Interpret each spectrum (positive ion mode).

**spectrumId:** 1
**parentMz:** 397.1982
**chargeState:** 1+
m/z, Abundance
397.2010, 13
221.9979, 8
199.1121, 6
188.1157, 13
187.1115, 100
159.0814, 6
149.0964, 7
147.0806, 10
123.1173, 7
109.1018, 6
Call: Best ion formula, uncertain: C22H30NaO5+. Estimated probability 0.58. RT = 864 s.
Peak assignments: 109.1018 C8H13+; 147.0806 C10H11O+; 159.0814 C11H11O+; 187.1115 C13H15O+; 199.1121 C14H15O+; 397.2010 precursor

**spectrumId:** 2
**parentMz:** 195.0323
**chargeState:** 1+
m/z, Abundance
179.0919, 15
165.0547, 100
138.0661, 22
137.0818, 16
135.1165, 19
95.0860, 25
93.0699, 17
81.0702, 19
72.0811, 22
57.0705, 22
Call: No formula scored well. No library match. RT = 874 s

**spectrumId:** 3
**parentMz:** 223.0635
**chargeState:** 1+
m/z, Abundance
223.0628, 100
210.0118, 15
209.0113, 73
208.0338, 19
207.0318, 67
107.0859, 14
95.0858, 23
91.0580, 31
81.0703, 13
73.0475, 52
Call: Low-mass fragments fit 107.0859 C8H11+, 95.0858 C7H11+, 81.0703 C6H9+. No formula scored well. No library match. RT = 902 s

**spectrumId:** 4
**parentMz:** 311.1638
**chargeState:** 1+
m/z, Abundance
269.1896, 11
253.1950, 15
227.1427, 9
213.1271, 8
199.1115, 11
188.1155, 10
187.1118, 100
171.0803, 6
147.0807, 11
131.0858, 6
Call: Tentative formulas, best first: C20H23O3+, score 0.73. If C20H23O3+: fragments: 227.1427 C16H19O+, 213.1271 C15H17O+, 199.1115 C14H15O+, 187.1118 C13H15O+, 171.0803 C12H11O+, 147.0807 C10H11O+. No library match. RT = 914 s

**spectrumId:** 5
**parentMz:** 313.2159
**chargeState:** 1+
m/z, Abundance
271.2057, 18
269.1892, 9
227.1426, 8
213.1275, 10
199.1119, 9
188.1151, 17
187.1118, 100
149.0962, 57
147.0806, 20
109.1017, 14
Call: Likely formula C21H28O2 ([M+H]+, ion C21H29O2+). Estimated probability 0.84. RT = 915 s.
Peak assignments: 109.1017 C8H13+; 147.0806 C10H11O+; 187.1118 C13H15O+; 199.1119 C14H15O+; 213.1275 C15H17O+; 227.1426 C16H19O+ (C5H10O lost); 271.2057 C19H27O+ (C2H2O lost)
Possible structures (probability): Totarol-19-Carboxylic Acid, Methyl Ester, COC(=O)C1(C)CCCC2(C)c3ccc(O)c(C(C)C)c3CCC12 as [M+H-H2O]+ 0.13; CC(=O)C1(C)CCCC2(C)c3ccc(C(C)C)cc3C(=O)CC12 as [M+H]+ (in silico) 0.13; COC(=O)C1(C)CCCC2(C)c3cc(O)c(C(C)C)cc3CCC12 as [M+H-H2O]+ 0.04; something else 0.70

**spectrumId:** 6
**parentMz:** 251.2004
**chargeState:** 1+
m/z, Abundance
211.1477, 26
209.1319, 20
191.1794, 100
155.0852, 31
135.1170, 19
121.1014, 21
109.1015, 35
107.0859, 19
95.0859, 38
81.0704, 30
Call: Likely formula C16H26O2 ([M+H]+, ion C16H27O2+). Estimated probability 0.74. RT = 922 s.
Peak assignments: 81.0704 C6H9+; 95.0859 C7H11+; 107.0859 C8H11+; 109.1015 C8H13+; 191.1794 C14H23+ (C2H4O2 lost)
Possible structures for C16H26O2 [M+H]+ (probability): Sclareolide, CC1(C)CCCC2(C)C1CCC1(C)OC(=O)CC12 0.13; CC1CCC2C(C)(C)CCCC23OC(=O)CC13C 0.07; CC1CCC2C(C)(C)CCCC23CC(=O)OC13C 0.05; CC1CC2C(C)(C)CCCC2(C)C2CC(=O)OC12 0.04; something else 0.71

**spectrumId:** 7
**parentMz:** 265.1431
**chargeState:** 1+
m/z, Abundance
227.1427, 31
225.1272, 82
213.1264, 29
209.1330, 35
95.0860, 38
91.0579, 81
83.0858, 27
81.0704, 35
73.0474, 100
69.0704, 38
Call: Best ion formula, uncertain: C15H21O4+. RT = 925 s

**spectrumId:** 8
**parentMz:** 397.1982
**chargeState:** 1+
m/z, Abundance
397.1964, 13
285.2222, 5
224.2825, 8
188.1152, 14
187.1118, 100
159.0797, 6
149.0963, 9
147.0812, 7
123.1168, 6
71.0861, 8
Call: Best ion formula, uncertain: C22H30NaO5+. This ion alone may not settle the call. Estimated probability 0.82. RT = 928 s.
Peak assignments: 71.0861 C5H11+; 147.0812 C10H11O+; 187.1118 C13H15O+; 285.2222 C20H29O+; 397.1964 precursor

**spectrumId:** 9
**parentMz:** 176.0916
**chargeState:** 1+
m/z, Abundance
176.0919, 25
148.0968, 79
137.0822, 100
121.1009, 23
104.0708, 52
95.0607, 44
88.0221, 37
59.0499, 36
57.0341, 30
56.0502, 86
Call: The ion is C7H14NO4+. RT = 953 s

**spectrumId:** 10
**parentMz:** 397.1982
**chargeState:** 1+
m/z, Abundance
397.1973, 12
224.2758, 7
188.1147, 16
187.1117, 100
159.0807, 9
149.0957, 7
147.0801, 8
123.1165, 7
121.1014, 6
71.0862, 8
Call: Best ion formula, uncertain: C22H30NaO5+. Estimated probability 0.58. RT = 956 s.
Peak assignments: 71.0862 C5H11+; 147.0801 C10H11O+; 159.0807 C11H11O+; 187.1117 C13H15O+; 397.1973 precursor

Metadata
Source given for the study: environmental samples
Acquired on: Q Exactive HF
Preparation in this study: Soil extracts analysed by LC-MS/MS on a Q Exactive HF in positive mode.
This injection: material: forest soil; setting: forest; method: positive mode LC-MS/MS, Q Exactive HF
Title: Tuebingen Forest Soil Meta-Metabolome
